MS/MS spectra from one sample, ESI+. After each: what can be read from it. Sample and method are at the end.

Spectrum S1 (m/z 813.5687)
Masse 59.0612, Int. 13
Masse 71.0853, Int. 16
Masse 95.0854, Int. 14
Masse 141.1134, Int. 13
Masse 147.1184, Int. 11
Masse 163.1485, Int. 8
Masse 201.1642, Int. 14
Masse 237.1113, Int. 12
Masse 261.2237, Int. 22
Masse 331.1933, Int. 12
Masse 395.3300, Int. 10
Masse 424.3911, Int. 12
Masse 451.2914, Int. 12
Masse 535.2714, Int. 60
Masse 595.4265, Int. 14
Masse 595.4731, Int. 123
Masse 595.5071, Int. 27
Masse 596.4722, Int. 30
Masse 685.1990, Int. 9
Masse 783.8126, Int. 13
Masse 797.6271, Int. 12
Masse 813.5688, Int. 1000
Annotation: No confident formula. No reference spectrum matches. RT 17.7 min.

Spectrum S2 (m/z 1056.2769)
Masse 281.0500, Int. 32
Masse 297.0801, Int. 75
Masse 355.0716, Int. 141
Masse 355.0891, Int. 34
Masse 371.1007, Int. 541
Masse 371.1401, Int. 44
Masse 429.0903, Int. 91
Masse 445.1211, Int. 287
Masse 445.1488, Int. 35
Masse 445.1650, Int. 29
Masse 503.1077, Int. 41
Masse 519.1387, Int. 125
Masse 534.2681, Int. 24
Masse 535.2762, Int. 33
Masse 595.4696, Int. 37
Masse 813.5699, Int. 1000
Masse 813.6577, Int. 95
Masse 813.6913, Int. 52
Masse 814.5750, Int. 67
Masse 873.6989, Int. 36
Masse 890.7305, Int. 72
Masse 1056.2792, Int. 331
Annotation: Likely siloxane background ion. A better scan would help confirm this. (p = 0.93). RT 17.7 min.

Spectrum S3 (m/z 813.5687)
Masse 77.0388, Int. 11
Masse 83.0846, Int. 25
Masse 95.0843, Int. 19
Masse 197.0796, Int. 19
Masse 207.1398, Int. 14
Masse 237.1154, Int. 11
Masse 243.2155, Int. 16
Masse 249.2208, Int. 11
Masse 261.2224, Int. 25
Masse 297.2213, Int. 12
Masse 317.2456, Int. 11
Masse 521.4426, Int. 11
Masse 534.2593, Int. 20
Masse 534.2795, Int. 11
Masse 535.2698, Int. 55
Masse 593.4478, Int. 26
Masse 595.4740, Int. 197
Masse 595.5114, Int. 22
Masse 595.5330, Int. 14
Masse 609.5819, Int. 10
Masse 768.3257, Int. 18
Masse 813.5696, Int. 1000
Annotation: No confident formula. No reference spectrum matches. RT 17.7 min.

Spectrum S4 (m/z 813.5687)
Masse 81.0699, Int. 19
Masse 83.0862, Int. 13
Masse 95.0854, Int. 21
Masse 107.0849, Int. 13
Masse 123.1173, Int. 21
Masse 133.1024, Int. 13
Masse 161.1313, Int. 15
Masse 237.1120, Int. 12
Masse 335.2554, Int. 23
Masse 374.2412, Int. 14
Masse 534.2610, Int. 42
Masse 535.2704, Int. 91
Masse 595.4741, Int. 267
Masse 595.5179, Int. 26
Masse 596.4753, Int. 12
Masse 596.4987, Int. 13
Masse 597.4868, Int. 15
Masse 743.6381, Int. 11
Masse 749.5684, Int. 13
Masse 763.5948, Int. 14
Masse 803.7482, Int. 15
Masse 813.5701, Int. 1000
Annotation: No confident formula. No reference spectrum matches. RT 17.9 min.

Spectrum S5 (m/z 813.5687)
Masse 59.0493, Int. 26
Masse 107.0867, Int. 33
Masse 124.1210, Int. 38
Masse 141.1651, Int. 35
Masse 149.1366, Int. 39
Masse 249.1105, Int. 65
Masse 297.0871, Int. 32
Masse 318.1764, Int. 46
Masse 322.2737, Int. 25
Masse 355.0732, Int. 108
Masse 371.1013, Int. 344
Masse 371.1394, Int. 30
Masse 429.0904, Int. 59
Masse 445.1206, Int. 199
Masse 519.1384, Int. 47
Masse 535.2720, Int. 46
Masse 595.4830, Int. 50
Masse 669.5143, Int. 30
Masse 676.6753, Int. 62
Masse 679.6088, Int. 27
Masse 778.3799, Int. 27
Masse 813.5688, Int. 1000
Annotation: No confident formula. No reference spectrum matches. RT 18.0 min.

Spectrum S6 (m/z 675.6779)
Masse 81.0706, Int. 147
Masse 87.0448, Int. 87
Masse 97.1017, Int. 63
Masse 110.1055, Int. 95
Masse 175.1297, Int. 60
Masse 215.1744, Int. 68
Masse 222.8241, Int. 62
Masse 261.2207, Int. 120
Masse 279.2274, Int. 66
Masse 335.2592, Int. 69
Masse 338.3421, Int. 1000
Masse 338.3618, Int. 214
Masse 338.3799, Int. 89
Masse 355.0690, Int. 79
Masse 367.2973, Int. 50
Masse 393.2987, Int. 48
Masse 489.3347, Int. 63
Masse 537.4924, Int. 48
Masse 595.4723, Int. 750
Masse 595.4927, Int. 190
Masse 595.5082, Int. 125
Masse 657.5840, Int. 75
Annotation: Possibly a dimer of the ion at 338.3421. No confident formula. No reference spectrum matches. RT 18.0 min.

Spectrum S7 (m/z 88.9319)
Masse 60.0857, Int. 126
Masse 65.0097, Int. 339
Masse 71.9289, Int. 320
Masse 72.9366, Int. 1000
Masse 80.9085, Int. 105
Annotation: Likely inorganic or metal-containing ion. A better scan would help confirm this. (p = 0.78). RT 18.3 min.

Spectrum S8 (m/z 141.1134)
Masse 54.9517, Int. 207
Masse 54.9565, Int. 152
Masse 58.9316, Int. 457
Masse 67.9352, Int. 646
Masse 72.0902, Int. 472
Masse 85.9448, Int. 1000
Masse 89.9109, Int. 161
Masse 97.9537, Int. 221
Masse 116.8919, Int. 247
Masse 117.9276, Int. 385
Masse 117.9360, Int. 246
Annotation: Best ion formula, uncertain: C6H13N4+. Much of the strong signal is not assigned to this ion. RT 18.3 min.

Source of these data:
Organism: Bacillus subtilis
Mass spectrometer: 6545 Q-TOF LC/MS
Preparation in this study: Culture extracts analysed by LC-MS/MS on an Agilent 6545 Q-TOF.
This injection: strain: NCIB 3610
Dataset: Bacillus subtilis 3610 TTC induction preliminary results v1
Keywords: Bacillus, Tetrazolium salt, Antagonism, Antimicrobial induction
